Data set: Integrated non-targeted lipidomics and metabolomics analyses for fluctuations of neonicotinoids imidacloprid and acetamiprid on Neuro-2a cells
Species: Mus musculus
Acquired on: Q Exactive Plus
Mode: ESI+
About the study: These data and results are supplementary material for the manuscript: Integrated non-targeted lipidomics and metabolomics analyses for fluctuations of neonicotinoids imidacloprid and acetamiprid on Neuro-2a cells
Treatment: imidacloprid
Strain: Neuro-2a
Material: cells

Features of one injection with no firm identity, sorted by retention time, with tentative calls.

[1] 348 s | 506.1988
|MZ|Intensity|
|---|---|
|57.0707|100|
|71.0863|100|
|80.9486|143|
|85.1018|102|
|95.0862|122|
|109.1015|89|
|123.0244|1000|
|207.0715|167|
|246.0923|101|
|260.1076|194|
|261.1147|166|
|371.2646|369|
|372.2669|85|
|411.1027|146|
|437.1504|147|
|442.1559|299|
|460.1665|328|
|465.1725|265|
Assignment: By mass alone: 109.1015 C8H13+, 95.0862 C7H11+, 85.1018 C6H13+, 71.0863 C5H11+, 57.0707 C4H9+. No formula scored well. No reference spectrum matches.

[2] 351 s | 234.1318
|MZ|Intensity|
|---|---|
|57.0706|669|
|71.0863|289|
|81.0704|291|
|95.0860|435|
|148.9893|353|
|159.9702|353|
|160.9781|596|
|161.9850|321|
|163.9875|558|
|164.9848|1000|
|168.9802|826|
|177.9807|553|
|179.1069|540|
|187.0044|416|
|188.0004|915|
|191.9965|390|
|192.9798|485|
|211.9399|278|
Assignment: By mass alone: 95.0860 C7H11+, 81.0704 C6H9+, 71.0863 C5H11+, 57.0706 C4H9+. No formula scored well. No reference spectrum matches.

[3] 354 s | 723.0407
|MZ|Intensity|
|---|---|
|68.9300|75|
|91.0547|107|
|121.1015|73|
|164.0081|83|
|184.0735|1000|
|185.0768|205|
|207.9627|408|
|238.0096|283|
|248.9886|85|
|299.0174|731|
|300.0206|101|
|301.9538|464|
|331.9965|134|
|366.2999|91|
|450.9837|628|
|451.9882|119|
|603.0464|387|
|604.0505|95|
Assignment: By mass alone: 121.1015 C9H13+, 91.0547 C7H7+. No formula scored well. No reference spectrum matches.

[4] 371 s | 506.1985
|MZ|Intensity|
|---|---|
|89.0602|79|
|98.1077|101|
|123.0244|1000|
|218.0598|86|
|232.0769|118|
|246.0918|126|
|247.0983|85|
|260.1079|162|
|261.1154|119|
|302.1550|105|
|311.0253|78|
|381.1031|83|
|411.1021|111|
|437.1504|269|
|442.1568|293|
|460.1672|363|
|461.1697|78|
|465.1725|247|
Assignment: By mass alone: 89.0602 C4H9O2+. No formula scored well. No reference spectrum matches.

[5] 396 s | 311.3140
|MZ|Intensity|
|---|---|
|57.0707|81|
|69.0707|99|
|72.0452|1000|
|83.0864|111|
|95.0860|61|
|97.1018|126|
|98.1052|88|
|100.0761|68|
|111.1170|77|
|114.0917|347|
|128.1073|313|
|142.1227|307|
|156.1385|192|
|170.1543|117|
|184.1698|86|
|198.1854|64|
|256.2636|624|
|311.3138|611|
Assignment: By mass alone: 111.1170 C8H15+, 100.0761 C5H10NO+, 97.1018 C7H13+, 95.0860 C7H11+, 83.0864 C6H11+, 72.0452 C3H6NO+, 69.0707 C5H9+, 57.0707 C4H9+. No formula scored well. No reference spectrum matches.

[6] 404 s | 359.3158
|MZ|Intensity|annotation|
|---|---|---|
|57.0708|290|C4H9+|
|67.0550|60|C5H7+|
|69.0706|57|C5H9+|
|71.0863|344|C5H11+|
|81.0706|169|C6H9+|
|83.0863|144|C6H11+|
|85.1018|300|C6H13+|
|95.0861|320|C7H11+|
|97.1017|154|C7H13+|
|99.1173|38||
|105.0703|774|C8H9+|
|109.1016|176|C8H13+|
|111.1174|69|C8H15+|
|122.0968|1000||
|123.1171|89|C9H15+|
|137.1323|39||
|297.2986|130||
|341.3062|82|C21H41O3+ loss of H2O|
Assignment: Composition C21H43O4+; not identified further. Class: Glycerolipids. (p = 1.00)

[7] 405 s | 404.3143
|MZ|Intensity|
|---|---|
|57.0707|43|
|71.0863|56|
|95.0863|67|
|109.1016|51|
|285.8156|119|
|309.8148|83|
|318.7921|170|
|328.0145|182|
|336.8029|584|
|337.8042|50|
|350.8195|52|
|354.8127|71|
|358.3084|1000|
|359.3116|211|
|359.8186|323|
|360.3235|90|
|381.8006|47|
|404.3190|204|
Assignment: Tentative composition C23H43NNaO3+. This ion alone may not settle the call. Some main peaks are unassigned, so the spectrum may be mixed.

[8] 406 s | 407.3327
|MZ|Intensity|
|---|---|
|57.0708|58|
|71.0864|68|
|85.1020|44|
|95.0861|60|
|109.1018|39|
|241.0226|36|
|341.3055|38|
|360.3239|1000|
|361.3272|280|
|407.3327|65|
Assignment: Tentative composition C23H45NNaO3+. The selected precursor is its M+1 isotope peak. (p = 0.90)

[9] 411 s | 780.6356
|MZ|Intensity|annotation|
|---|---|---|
|86.0971|49|C5H12N+|
|104.1075|1000|C5H14NO+|
|105.1107|30||
|132.1022|300|C6H14NO2+|
|178.1077|56|C7H16NO4+|
|184.0737|83||
|236.1496|31||
|498.3792|68|C28H52NO6+|
|500.3949|31||
|762.6232|36||
|780.6358|348|C46H86NO8+ precursor|
Assignment: C46H86NO8+; most likely C46H86NO8 as [M]+. No structure assigned. Class: Glycerolipids. (p = 0.88)

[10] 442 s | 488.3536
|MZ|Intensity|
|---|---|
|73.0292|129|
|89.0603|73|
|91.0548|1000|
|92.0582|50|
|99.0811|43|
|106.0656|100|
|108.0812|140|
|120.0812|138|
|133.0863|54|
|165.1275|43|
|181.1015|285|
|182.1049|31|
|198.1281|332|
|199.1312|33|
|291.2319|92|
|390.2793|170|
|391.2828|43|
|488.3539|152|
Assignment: Candidate ion formulas, none certain: C33H46NO2+ (score 0.53, explains 79%). If C33H46NO2+: fragments: 390.2793 C27H36NO+, 291.2319 C19H31O2+, 198.1281 C14H16N+, 181.1015 C14H13+, 165.1275 C11H17O+, 120.0812 C8H10N+, 108.0812 C7H10N+, 106.0656 C7H8N+, 99.0811 C6H11O+, 91.0548 C7H7+, 73.0292 C3H5O2+. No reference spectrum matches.

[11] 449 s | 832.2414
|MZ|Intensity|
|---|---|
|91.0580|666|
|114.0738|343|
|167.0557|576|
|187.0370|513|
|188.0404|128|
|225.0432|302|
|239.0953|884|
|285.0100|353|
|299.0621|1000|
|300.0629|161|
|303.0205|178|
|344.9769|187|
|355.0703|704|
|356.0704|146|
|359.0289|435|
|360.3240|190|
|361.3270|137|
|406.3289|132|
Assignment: Likely siloxane background ion. (p = 0.95)

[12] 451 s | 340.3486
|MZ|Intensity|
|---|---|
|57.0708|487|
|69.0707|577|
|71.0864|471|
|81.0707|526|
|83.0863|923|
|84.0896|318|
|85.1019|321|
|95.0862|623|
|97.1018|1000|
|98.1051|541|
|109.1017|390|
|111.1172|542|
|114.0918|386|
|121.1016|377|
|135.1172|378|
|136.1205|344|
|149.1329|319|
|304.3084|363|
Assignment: By mass alone: 135.1172 C10H15+, 121.1016 C9H13+, 114.0918 C6H12NO+, 111.1172 C8H15+, 109.1017 C8H13+, 97.1018 C7H13+, 95.0862 C7H11+, 85.1019 C6H13+, 83.0863 C6H11+, 81.0707 C6H9+, 71.0864 C5H11+, 69.0707 C5H9+. No formula scored well. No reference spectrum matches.

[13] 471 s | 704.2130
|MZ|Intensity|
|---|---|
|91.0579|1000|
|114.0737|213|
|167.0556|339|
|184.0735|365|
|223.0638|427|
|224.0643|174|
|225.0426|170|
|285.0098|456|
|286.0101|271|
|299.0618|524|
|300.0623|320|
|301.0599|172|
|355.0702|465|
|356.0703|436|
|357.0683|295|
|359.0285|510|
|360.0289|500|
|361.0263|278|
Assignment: Likely siloxane background ion. (p = 0.95)

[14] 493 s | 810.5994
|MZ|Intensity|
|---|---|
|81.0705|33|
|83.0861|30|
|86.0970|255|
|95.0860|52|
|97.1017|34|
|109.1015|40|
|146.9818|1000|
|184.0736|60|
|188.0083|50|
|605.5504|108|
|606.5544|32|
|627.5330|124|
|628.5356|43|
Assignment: Tentative composition C46H85NO8P+. This scan alone may not settle the call. Some main peaks are unassigned, so the spectrum may be mixed.

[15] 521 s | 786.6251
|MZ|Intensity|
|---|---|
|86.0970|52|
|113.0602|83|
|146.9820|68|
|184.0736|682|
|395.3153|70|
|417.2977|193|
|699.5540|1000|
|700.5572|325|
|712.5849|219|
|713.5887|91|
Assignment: By mass alone: 113.0602 C6H9O2+, 86.0970 C5H12N+. No formula scored well. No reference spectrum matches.
